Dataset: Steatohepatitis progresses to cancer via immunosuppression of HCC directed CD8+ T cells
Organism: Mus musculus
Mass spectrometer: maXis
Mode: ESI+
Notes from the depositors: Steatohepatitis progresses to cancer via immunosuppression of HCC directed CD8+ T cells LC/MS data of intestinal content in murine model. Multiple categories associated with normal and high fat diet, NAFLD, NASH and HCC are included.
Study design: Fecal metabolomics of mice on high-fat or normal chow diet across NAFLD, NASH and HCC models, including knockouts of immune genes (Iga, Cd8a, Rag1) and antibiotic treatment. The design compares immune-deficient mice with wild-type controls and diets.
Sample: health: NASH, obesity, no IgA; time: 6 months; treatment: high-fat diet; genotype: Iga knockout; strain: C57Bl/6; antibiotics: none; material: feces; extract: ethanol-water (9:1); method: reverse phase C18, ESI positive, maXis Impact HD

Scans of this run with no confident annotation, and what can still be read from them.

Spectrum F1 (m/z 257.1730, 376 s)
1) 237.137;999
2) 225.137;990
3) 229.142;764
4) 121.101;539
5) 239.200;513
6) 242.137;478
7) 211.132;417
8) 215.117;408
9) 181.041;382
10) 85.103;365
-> By mass alone: 121.101 C9H13+. No formula scored well. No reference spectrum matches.

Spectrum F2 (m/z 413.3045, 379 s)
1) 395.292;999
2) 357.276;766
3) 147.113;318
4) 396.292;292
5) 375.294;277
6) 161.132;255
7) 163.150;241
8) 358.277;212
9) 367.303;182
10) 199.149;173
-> Ion formula probably C27H41O3+. This scan alone may not settle the call.

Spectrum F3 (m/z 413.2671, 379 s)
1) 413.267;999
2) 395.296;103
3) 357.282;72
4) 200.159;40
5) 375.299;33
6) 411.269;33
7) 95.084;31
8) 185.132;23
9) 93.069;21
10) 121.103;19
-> By mass alone: 93.069 C7H9+. No formula scored well. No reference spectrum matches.

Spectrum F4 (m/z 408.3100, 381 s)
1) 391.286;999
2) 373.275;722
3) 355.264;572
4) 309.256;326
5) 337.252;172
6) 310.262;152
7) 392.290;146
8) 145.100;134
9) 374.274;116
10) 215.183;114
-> Composition C24H42NO4+; not identified further. This scan alone may not settle the call.

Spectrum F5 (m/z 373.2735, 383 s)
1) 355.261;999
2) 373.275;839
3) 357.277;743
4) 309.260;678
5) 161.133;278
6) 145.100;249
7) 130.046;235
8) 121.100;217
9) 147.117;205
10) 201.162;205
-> Losses from the precursor: H2O to 355.261. By mass alone: 145.100 C11H13+, 121.100 C9H13+. No formula scored well. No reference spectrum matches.

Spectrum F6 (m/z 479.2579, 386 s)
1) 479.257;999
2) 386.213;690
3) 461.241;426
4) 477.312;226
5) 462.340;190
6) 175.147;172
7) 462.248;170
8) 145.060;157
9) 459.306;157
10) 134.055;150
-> Ion formula probably C25H39N2O5S+. This scan alone may not settle the call.

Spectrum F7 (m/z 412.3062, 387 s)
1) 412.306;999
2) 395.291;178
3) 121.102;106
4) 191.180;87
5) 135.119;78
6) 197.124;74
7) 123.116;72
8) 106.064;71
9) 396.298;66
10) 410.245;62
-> Ion formula probably C23H42NO5+. This scan alone may not settle the call.

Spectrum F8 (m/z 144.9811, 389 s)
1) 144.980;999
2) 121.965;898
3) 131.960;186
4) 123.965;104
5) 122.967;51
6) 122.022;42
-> Reads as inorganic or metal-containing ion. Confidence 0.80.

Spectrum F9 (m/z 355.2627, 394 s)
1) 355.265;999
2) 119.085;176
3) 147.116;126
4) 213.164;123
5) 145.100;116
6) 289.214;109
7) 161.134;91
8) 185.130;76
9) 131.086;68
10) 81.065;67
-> By mass alone: 147.116 C11H15+, 119.085 C9H11+. No formula scored well. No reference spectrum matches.

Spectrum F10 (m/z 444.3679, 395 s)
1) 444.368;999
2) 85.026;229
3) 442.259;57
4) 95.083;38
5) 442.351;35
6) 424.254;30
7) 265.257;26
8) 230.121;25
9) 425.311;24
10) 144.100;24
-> Composition C25H50NO5+; not identified further. This scan alone may not settle the call.

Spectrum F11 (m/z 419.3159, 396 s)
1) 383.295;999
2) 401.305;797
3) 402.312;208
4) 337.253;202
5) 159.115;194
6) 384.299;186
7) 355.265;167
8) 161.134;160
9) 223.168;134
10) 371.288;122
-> Composition C26H43O4+; not identified further. This scan alone may not settle the call.

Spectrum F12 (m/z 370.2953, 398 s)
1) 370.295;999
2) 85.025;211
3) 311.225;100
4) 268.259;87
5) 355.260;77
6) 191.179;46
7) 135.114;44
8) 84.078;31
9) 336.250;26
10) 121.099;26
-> Composition C21H40NO4+; not identified further. This scan alone may not settle the call.

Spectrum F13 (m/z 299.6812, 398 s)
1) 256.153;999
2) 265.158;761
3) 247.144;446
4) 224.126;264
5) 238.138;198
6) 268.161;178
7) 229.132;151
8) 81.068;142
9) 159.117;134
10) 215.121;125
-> No formula scored well. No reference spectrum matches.

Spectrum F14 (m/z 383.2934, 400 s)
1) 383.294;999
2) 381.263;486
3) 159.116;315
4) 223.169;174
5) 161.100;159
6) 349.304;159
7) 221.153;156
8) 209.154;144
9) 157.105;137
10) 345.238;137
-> Ion formula probably C26H39O2+. This scan alone may not settle the call.

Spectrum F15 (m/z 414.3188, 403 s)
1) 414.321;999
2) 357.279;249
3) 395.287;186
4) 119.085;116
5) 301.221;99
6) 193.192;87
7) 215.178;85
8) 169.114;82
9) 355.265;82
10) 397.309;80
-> By mass alone: 119.085 C9H11+. No formula scored well. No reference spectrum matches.

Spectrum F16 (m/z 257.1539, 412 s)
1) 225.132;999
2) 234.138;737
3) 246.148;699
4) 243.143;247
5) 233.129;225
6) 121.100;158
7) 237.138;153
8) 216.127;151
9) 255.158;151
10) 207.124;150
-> No formula scored well. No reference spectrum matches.

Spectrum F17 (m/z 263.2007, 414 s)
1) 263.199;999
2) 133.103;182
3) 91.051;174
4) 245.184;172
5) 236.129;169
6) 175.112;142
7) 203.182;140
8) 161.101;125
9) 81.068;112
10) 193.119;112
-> Ion formula probably C17H27O2+. Some main peaks are unassigned, so the spectrum may be mixed.

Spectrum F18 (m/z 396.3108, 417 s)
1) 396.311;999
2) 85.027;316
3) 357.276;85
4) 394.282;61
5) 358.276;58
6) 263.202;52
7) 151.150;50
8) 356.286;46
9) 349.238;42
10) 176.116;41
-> Ion formula probably C23H42NO4+. This scan alone may not settle the call.

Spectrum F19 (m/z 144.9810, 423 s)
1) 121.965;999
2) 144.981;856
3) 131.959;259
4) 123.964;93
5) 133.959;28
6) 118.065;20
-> Reads as inorganic or metal-containing ion. Confidence 0.80.

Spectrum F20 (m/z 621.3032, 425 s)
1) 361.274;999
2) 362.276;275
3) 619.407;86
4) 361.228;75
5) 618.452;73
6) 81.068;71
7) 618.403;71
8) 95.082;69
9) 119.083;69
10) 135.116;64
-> Composition C29H50O12P+; not identified further. This scan alone may not settle the call.

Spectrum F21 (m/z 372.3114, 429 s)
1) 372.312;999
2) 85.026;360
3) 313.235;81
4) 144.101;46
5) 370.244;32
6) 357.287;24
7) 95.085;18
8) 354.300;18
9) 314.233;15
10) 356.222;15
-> Losses from the precursor: C3H9N to 313.235. By mass alone: 144.101 C7H14NO2+, 95.085 C7H11+. No formula scored well. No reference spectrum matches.

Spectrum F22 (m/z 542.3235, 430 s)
1) 542.322;999 [C26H50NNaO7P+ precursor]
2) 184.073;534
3) 146.981;330 [C2H5NaO4P+]
4) 483.250;265
5) 337.275;259 [C24H35N+•]
6) 539.314;91
7) 539.817;73
8) 86.094;72
9) 484.254;66
10) 338.277;50
-> Ion formula probably C26H50NNaO7P+. Class: Glycerophospholipids. Confidence 0.87.

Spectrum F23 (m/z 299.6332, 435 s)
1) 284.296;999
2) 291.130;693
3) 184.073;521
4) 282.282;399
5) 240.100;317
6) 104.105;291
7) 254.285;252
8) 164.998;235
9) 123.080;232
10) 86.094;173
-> No formula scored well. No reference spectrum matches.

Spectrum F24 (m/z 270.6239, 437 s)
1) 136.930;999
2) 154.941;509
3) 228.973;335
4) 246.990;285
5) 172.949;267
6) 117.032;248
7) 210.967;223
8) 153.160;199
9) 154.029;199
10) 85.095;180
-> Reads as inorganic or metal-containing ion. This scan alone may not settle the call. Confidence 0.78.

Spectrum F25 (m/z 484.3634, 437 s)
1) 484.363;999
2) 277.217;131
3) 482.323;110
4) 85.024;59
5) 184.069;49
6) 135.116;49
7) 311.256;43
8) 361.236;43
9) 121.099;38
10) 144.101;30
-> Ion formula probably C27H50NO6+. This scan alone may not settle the call.

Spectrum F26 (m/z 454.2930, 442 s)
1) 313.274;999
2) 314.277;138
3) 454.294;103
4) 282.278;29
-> Composition C21H45NO7P+; not identified further. This scan alone may not settle the call.

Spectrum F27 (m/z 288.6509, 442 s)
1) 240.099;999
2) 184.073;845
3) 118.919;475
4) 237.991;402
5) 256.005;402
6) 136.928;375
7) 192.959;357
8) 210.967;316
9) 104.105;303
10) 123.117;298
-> No formula scored well. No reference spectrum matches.

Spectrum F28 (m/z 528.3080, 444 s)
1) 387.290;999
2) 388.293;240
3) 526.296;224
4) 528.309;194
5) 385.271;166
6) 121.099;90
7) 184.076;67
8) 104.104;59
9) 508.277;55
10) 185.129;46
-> Composition C27H47NO7P+; not identified further. This scan alone may not settle the call.

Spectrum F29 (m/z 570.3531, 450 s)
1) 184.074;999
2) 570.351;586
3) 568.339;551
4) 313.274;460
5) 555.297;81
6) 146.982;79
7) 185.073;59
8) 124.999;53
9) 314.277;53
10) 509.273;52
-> Ion formula probably C28H54NNaO7P+. This spectrum alone may not be enough to confirm it.

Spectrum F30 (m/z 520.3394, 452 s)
1) 184.073;999 [C5H15NO4P+]
2) 520.339;996 [C26H51NO7P+ precursor]
3) 339.290;345 [C24H37N+•]
4) 518.325;275
5) 146.980;144
6) 104.105;129
7) 517.311;91
8) 313.273;88 [C19H37O3+]
9) 86.094;73
10) 482.337;56
-> Tentatively the lipid LPC 18:2 (C26H50NO7P, [M+H]+). This scan alone may not settle the call. Confidence 0.67.

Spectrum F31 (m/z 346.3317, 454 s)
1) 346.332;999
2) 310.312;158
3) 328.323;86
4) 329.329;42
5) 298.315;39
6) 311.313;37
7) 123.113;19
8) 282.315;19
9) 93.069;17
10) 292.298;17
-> Losses from the precursor: 3 H2O to 292.298, CH2O2 + H2O to 282.315. No formula scored well. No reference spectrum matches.

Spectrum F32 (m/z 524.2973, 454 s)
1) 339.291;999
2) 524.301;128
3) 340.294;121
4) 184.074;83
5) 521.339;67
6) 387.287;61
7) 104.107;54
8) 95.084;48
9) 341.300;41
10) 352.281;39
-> Ion formula probably C24H47NO9P+. This scan alone may not settle the call.

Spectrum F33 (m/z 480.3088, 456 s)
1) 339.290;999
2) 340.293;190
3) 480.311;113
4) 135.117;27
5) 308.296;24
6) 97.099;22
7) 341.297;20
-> Composition C23H47NO7P+; not identified further. This scan alone may not settle the call.

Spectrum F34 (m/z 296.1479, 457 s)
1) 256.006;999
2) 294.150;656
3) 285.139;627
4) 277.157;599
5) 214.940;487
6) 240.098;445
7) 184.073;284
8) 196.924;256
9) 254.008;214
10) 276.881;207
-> No formula scored well. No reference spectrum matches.
